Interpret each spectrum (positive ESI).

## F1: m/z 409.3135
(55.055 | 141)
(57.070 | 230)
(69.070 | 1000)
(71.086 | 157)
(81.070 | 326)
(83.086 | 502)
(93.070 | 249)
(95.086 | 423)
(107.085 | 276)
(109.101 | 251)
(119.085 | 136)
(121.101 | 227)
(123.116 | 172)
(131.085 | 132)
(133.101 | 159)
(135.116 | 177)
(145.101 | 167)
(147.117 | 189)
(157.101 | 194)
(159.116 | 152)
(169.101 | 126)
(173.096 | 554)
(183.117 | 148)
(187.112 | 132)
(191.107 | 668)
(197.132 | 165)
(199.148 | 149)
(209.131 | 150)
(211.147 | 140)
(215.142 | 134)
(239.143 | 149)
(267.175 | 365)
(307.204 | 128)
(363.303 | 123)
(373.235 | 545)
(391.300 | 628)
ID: Low-mass fragments fit 169.101 C13H13+, 159.116 C12H15+, 157.101 C12H13+, 145.101 C11H13+, 131.085 C10H11+, 123.116 C9H15+, 119.085 C9H11+, 109.101 C8H13+, 107.085 C8H11+, 95.086 C7H11+, 93.070 C7H9+, 83.086 C6H11+, 81.070 C6H9+, 71.086 C5H11+, 69.070 C5H9+, 57.070 C4H9+, 55.055 C4H7+. No formula scored well. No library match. RT = 432 s

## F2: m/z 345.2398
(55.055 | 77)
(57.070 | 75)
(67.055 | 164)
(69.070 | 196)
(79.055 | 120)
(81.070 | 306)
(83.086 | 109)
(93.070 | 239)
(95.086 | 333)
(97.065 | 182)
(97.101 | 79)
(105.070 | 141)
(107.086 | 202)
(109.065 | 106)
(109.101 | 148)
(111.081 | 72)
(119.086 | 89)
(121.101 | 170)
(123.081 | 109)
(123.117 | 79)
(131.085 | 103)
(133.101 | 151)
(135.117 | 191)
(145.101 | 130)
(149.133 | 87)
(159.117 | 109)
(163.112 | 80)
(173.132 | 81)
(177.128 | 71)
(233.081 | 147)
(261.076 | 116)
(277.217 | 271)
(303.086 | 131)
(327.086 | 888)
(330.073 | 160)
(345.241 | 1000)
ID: Likely formula C20H34O3 ([M+Na]+, ion C20H34NaO3+). RT = 433 s.
Fragment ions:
55.055 C4H7+
57.070 C4H9+
67.055 C5H7+
69.070 C5H9+
79.055 C6H7+
81.070 C6H9+
83.086 C6H11+
93.070 C7H9+
95.086 C7H11+
97.065 C6H9O+
97.101 C7H13+
105.070 C8H9+
107.086 C8H11+
109.065 C7H9O+
109.101 C8H13+
111.081 C7H11O+
119.086 C9H11+
123.081 C8H11O+
123.117 C9H15+
131.085 C10H11+
145.101 C11H13+
149.133 C11H17+
159.117 C12H15+
163.112 C11H15O+
173.132 C13H17+
177.128 C12H17O+
277.217 C18H29O2+
345.241 precursor

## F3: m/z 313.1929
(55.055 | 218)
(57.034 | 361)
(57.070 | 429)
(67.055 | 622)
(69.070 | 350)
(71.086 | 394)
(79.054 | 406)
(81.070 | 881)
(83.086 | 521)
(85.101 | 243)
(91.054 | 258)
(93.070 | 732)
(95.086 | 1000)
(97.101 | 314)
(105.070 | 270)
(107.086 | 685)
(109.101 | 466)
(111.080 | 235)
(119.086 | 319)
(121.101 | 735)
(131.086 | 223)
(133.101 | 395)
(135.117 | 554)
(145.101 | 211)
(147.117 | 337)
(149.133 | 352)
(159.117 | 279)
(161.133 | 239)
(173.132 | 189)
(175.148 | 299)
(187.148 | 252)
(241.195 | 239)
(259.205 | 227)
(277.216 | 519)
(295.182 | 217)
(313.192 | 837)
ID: Mass differences fit H2O to 295.182, HCl to 277.216. Low-mass fragments fit 173.132 C13H17+, 161.133 C12H17+, 159.117 C12H15+, 149.133 C11H17+, 145.101 C11H13+, 131.086 C10H11+, 119.086 C9H11+, 111.080 C7H11O+, 109.101 C8H13+, 107.086 C8H11+, 105.070 C8H9+, 97.101 C7H13+, 95.086 C7H11+, 93.070 C7H9+, 91.054 C7H7+, 85.101 C6H13+, 83.086 C6H11+, 81.070 C6H9+, 79.054 C6H7+, 71.086 C5H11+, 69.070 C5H9+, 67.055 C5H7+, 57.070 C4H9+, 57.034 C3H5O+, 55.055 C4H7+. Commonly read as 91.054 (benzyl or tropylium), though other structures fit. Tentative formulas, best first: C17H30O3P+ (95% of fragment height). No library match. RT = 435 s

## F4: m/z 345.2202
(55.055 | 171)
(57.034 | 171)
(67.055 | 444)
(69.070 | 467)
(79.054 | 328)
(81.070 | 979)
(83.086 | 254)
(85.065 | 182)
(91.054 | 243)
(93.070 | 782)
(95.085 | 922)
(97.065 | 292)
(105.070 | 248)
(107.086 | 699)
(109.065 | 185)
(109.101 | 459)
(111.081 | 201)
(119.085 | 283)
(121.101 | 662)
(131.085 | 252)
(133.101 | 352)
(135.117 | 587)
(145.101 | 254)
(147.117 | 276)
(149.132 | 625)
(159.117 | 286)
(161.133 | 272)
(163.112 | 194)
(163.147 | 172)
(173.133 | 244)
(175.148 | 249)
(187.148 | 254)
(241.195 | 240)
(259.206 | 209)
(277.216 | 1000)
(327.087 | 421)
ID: Low-mass fragments fit 173.133 C13H17+, 163.112 C11H15O+, 161.133 C12H17+, 149.132 C11H17+, 145.101 C11H13+, 131.085 C10H11+, 119.085 C9H11+, 111.081 C7H11O+, 109.101 C8H13+, 109.065 C7H9O+, 107.086 C8H11+, 105.070 C8H9+, 97.065 C6H9O+, 95.085 C7H11+, 93.070 C7H9+, 91.054 C7H7+, 85.065 C5H9O+, 83.086 C6H11+, 81.070 C6H9+, 79.054 C6H7+, 69.070 C5H9+, 67.055 C5H7+, 57.034 C3H5O+, 55.055 C4H7+. Commonly read as 91.054 (benzyl or tropylium), though other structures fit. No formula scored well. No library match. RT = 435 s

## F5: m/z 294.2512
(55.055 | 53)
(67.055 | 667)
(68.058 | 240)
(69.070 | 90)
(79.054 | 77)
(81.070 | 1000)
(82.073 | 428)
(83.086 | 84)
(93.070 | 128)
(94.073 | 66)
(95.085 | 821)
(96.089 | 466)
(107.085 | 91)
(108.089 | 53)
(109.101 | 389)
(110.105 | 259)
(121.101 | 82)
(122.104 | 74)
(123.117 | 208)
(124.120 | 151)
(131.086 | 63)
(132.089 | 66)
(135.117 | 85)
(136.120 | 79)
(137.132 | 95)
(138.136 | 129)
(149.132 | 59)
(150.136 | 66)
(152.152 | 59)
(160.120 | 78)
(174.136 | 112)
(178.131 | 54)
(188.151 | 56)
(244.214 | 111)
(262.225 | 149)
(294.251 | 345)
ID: Best ion formula, uncertain: C19H33O2+. The selected precursor is its M+1 isotope peak. RT = 436 s

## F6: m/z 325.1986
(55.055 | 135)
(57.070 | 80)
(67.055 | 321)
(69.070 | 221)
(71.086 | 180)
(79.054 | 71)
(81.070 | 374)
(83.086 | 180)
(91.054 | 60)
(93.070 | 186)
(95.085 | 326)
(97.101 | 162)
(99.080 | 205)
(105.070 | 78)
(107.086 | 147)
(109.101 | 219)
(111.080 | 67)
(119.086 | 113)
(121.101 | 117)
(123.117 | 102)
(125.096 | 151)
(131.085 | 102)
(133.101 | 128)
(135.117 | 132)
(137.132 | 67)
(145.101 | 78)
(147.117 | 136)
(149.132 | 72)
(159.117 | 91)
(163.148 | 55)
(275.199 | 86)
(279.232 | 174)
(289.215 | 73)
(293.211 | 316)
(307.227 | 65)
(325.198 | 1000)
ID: Best ion formula, uncertain: C16H30NaO5+. The call may need more than this one scan. RT = 437 s.
Fragment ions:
55.055 C4H7+
57.070 C4H9+
67.055 C5H7+
69.070 C5H9+
71.086 C5H11+
79.054 C6H7+
81.070 C6H9+
83.086 C6H11+
91.054 C7H7+
93.070 C7H9+
95.085 C7H11+
97.101 C7H13+
99.080 C6H11O+
105.070 C8H9+
107.086 C8H11+
109.101 C8H13+
111.080 C7H11O+
119.086 C9H11+
123.117 C9H15+
125.096 C8H13O+
131.085 C10H11+
137.132 C10H17+
145.101 C11H13+
149.132 C11H17+
159.117 C12H15+
163.148 C12H19+
325.198 precursor

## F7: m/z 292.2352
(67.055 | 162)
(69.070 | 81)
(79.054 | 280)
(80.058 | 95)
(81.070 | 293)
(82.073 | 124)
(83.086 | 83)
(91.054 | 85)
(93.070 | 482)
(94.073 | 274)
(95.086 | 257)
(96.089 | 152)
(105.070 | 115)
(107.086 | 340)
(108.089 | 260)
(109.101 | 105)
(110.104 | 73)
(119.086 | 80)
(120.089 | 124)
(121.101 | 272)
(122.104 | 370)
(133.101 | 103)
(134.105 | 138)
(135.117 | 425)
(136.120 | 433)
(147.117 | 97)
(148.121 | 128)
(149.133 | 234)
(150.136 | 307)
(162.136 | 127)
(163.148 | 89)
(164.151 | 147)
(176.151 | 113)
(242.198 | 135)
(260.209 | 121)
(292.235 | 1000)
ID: Ion formula C19H31O2+; adduct and structure open. Class: Fatty Acyls. The selected precursor is its M+1 isotope peak. RT = 437 s

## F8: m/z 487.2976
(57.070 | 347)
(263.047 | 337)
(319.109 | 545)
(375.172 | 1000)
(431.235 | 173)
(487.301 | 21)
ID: [M+H]+ of C29H43O4P; best candidate, uncertain: CC(C)(C)c1cc2c(c(C(C)(C)C)c1)OP(=O)(O)Oc1c(cc(C(C)(C)C)cc1C(C)(C)C)C2. RT = 439 s.
Possible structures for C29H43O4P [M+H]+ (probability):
CC(C)(C)c1cc2c(c(C(C)(C)C)c1)OP(=O)(O)Oc1c(cc(C(C)(C)C)cc1C(C)(C)C)C2, p=0.54
CC(C)(C)c1ccc2c(C(C)(C)C)c1Cc1c(C(C)(C)C)ccc(c1C(C)(C)C)OP(=O)(O)O2, p=0.04
COP1(=O)Oc2c(cc(C(C)(C)C)cc2C(C)(C)C)-c2cc(C(C)(C)C)cc(C(C)(C)C)c2O1, p=0.04
CC(C)(C)c1cc2c(c(C(C)(C)C)c1)Cc1c(cc(C(C)(C)C)cc1C(C)(C)C)OP(=O)(O)O2, p=0.04
none of these, p=0.34
Fragment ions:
57.070 C4H9+
263.047 C13H12O4P+
319.109 C17H20O4P+
375.172 C21H28O4P+
431.235 C25H36O4P+
487.301 precursor

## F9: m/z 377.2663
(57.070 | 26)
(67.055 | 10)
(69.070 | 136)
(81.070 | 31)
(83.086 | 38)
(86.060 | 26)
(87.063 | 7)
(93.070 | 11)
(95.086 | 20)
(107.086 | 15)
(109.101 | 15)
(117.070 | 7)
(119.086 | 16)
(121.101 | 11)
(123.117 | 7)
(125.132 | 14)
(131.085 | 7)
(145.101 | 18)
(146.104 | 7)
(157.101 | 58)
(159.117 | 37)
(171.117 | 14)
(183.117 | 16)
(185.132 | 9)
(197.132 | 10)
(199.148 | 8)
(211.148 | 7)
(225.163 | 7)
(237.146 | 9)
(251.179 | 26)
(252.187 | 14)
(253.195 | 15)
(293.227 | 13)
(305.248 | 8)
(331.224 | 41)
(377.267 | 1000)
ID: Mass differences fit C2H6O to 331.224. Low-mass fragments fit 171.117 C13H15+, 159.117 C12H15+, 157.101 C12H13+, 145.101 C11H13+, 131.085 C10H11+, 125.132 C9H17+, 123.117 C9H15+, 119.086 C9H11+, 117.070 C9H9+, 109.101 C8H13+, 107.086 C8H11+, 95.086 C7H11+, 93.070 C7H9+, 86.060 C4H8NO+, 83.086 C6H11+, 81.070 C6H9+, 69.070 C5H9+, 67.055 C5H7+. No formula scored well. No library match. RT = 440 s

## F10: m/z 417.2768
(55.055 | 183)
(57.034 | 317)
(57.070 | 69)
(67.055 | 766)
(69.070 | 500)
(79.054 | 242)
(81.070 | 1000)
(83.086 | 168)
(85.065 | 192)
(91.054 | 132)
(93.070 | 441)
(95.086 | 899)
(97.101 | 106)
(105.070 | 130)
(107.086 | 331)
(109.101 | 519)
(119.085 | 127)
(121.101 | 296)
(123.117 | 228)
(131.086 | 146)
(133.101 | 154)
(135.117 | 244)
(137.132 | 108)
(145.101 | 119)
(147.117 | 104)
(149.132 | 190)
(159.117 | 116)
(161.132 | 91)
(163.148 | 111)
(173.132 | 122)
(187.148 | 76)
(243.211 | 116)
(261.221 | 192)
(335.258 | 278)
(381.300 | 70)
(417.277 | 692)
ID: Best ion formula, uncertain: C27H38NaO2+. Another ion of the same compound would help confirm this. RT = 441 s.
Fragment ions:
55.055 C4H7+
57.034 C3H5O+
57.070 C4H9+
67.055 C5H7+
69.070 C5H9+
79.054 C6H7+
81.070 C6H9+
83.086 C6H11+
85.065 C5H9O+
91.054 C7H7+
93.070 C7H9+
95.086 C7H11+
97.101 C7H13+
105.070 C8H9+
107.086 C8H11+
109.101 C8H13+
119.085 C9H11+
123.117 C9H15+
131.086 C10H11+
137.132 C10H17+
145.101 C11H13+
149.132 C11H17+
159.117 C12H15+
161.132 C12H17+
163.148 C12H19+
173.132 C13H17+
187.148 C14H19+
243.211 C18H27+
261.221 C18H29O+
417.277 precursor

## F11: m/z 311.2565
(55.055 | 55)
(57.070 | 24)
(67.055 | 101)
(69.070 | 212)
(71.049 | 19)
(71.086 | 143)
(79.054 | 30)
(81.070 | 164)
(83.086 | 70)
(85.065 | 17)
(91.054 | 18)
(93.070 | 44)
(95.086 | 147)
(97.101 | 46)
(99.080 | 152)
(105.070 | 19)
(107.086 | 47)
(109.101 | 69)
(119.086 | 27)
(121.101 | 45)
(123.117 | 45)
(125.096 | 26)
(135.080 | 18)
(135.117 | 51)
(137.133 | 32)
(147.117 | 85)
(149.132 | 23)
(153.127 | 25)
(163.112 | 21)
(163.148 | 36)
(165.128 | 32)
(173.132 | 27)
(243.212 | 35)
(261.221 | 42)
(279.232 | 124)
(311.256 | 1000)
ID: Low-mass fragments fit 163.148 C12H19+, 153.127 C10H17O+, 149.132 C11H17+, 137.133 C10H17+, 125.096 C8H13O+, 123.117 C9H15+, 109.101 C8H13+, 107.086 C8H11+, 105.070 C8H9+, 99.080 C6H11O+, 97.101 C7H13+, 95.086 C7H11+, 93.070 C7H9+, 91.054 C7H7+, 85.065 C5H9O+, 83.086 C6H11+, 81.070 C6H9+, 79.054 C6H7+, 71.086 C5H11+, 71.049 C4H7O+, 69.070 C5H9+, 67.055 C5H7+, 57.070 C4H9+. No formula scored well. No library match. RT = 442 s

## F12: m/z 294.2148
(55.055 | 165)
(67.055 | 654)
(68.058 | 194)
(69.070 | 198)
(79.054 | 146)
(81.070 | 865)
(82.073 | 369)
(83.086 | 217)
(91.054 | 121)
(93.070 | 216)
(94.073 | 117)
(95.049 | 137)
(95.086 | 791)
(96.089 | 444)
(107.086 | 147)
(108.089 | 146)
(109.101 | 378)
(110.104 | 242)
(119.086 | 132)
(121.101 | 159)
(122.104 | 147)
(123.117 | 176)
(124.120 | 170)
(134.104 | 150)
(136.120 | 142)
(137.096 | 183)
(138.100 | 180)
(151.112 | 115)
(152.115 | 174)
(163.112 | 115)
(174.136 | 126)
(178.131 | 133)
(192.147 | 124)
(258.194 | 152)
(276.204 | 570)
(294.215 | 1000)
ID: Ion formula C18H29O3+; adduct and structure open. Class: Fatty Acyls. The selected precursor is its M+1 isotope peak. RT = 442 s

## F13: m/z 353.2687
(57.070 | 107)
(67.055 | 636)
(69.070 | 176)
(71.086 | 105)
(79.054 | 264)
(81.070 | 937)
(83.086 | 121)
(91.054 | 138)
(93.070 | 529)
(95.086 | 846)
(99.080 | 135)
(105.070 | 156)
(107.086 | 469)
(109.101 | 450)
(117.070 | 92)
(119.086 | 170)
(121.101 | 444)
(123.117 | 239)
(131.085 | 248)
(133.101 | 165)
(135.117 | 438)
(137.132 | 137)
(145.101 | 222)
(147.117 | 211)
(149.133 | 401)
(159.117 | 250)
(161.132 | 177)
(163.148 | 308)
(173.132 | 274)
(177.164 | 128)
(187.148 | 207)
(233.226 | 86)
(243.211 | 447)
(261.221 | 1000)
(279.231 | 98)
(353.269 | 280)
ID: Tentatively the lipid MG 18:3 (C21H36O4, [M+H]+). RT = 443 s.
Fragment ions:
57.070 C4H9+
67.055 C5H7+
69.070 C5H9+
71.086 C5H11+
79.054 C6H7+
81.070 C6H9+
83.086 C6H11+
91.054 C7H7+
93.070 C7H9+
95.086 C7H11+
99.080 C6H11O+
105.070 C8H9+
107.086 C8H11+
109.101 C8H13+
117.070 C9H9+
119.086 C9H11+
123.117 C9H15+
131.085 C10H11+
137.132 C10H17+
145.101 C11H13+
149.133 C11H17+
159.117 C12H15+
161.132 C12H17+
163.148 C12H19+
173.132 C13H17+
177.164 C13H21+
187.148 C14H19+
233.226 C17H29+
243.211 C18H27+
261.221 C18H29O+
279.231 C18H31O2+
353.269 precursor

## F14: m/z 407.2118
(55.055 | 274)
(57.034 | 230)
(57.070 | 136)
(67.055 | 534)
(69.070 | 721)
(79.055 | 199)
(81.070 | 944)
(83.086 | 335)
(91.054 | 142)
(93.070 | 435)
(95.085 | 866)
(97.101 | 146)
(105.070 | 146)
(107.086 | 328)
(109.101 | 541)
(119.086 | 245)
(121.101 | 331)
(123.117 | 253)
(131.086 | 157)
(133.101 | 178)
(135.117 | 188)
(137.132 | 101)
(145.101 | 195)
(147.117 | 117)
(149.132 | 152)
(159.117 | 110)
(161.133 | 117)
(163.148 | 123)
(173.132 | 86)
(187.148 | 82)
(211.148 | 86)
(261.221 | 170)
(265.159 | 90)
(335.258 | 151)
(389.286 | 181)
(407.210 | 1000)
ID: Low-mass fragments fit 173.132 C13H17+, 163.148 C12H19+, 161.133 C12H17+, 159.117 C12H15+, 149.132 C11H17+, 145.101 C11H13+, 137.132 C10H17+, 131.086 C10H11+, 123.117 C9H15+, 119.086 C9H11+, 109.101 C8H13+, 107.086 C8H11+, 105.070 C8H9+, 97.101 C7H13+, 95.085 C7H11+, 93.070 C7H9+, 91.054 C7H7+, 83.086 C6H11+, 81.070 C6H9+, 79.055 C6H7+, 69.070 C5H9+, 67.055 C5H7+. Commonly read as 91.054 (benzyl or tropylium), though other structures fit. No formula scored well. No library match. RT = 444 s

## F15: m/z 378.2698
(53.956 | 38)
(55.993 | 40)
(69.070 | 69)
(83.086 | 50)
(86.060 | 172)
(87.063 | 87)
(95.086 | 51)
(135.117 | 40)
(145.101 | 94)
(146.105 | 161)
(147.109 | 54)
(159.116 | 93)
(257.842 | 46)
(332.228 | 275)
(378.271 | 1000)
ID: Mass differences fit C2H6O to 332.228. Low-mass fragments fit 145.101 C11H13+, 95.086 C7H11+, 86.060 C4H8NO+, 83.086 C6H11+, 69.070 C5H9+. No formula scored well. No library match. RT = 444 s

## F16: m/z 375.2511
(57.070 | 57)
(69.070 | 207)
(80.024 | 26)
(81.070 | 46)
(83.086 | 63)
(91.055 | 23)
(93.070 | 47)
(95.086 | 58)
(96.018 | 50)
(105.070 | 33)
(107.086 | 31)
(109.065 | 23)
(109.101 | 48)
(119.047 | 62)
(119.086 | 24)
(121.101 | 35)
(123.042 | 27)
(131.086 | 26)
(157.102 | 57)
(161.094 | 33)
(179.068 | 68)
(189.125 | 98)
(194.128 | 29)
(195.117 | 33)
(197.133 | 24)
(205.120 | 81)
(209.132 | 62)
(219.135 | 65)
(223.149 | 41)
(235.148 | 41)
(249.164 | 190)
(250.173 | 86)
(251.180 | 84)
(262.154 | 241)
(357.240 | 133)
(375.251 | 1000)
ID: Tentatively the lipid FA 20:3;O2 methyl ester (C21H36O4, [M+Na]+). RT = 445 s.
Fragment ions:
57.070 C4H9+
69.070 C5H9+
81.070 C6H9+
83.086 C6H11+
91.055 C7H7+
93.070 C7H9+
95.086 C7H11+
105.070 C8H9+
107.086 C8H11+
109.065 C7H9O+
109.101 C8H13+
119.047 C6H8NaO+
119.086 C9H11+
123.042 C5H8NaO2+
131.086 C10H11+
157.102 C12H13+
161.094 C9H14NaO+
179.068 C8H12NaO3+
189.125 C11H18NaO+
195.117 C15H15+
197.133 C15H17+
205.120 C11H18NaO2+
219.135 C12H20NaO2+
251.180 C19H23+
357.240 C21H34NaO3+
375.251 precursor

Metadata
Source given for the study: environmental samples
Instrument: Q Exactive
Preparation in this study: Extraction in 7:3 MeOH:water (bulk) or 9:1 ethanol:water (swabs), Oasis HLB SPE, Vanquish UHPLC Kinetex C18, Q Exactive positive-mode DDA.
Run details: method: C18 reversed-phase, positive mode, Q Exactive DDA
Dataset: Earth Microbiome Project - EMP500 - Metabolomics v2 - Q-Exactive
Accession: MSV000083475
